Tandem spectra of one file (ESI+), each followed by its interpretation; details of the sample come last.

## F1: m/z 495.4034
477.3926 100 | 495.4035 89 [precursor] | 69.0705 41 [C5H9+] | 85.0289 40 [C4H5O2+] | 81.0704 39 [C6H9+] | 393.3715 37 |
459.3812 34 | 95.0858 29 [C7H11+] | 83.0860 28 [C6H11+] | 55.0550 28 [C4H7+] | 67.0549 26 [C5H7+] | 97.1015 25 [C7H13+] |
93.0703 24 [C7H9+] | 441.3716 22 | 57.0706 20 [C4H9+] | 107.0858 18 [C8H11+] | 79.0547 17 [C6H7+] | 105.0701 16 [C8H9+] |
119.0856 15 [C9H11+] | 109.1014 14 [C8H13+] | 71.0861 13 [C5H11+] | 121.1013 13 [C9H13+] | 147.1167 12 [C11H15+] | 135.1165 11 [C10H15+] |
133.1008 11 [C10H13+] | 91.0546 10 [C7H7+] | 111.1171 9 [C8H15+] | 123.1170 8 [C9H15+] | 317.2477 7 | 335.2577 6 [C21H35O3+] |
161.1320 6 [C12H17+] | 97.0651 6 [C6H9O+] | 353.2680 6 | 145.1012 5 [C11H13+] | 131.0854 5 [C10H11+] | 117.0702 5 [C9H9+]
Likely formula C30H54O5 ([M+H]+, ion C30H55O5+). Eluted at 883 s.

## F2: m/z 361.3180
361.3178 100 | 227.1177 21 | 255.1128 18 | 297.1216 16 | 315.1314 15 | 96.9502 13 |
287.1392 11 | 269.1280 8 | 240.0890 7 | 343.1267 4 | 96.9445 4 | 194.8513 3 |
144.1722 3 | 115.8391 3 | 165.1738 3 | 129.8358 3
Ion formula C21H42N2NaO+; adduct and structure open. Another ion of the same compound would help confirm this. Eluted at 884 s.

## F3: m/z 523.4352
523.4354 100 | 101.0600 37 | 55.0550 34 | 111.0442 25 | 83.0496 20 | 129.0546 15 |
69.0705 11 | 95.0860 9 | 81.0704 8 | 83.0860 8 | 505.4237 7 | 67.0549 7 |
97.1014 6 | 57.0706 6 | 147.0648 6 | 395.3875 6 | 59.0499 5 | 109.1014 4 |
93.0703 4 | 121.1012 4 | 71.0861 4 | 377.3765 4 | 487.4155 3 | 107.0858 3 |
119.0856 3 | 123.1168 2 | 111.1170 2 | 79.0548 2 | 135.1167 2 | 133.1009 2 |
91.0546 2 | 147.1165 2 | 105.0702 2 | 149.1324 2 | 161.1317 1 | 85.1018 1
By mass alone: 135.1167 C10H15+, 129.0546 C6H9O3+, 123.1168 C9H15+, 121.1012 C9H13+, 119.0856 C9H11+, 111.1170 C8H15+, 111.0442 C6H7O2+, 109.1014 C8H13+, 107.0858 C8H11+, 101.0600 C5H9O2+, 97.1014 C7H13+, 95.0860 C7H11+, 93.0703 C7H9+, 83.0860 C6H11+, 83.0496 C5H7O+, 81.0704 C6H9+, 79.0548 C6H7+, 71.0861 C5H11+, 69.0705 C5H9+. Formula: undetermined. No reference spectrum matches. Eluted at 888 s.

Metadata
Sample origin: Homo sapiens
Study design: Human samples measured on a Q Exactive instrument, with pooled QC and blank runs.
Method: Q Exactive
Dataset: data grenoble-08-06-2020-blabla
Accession: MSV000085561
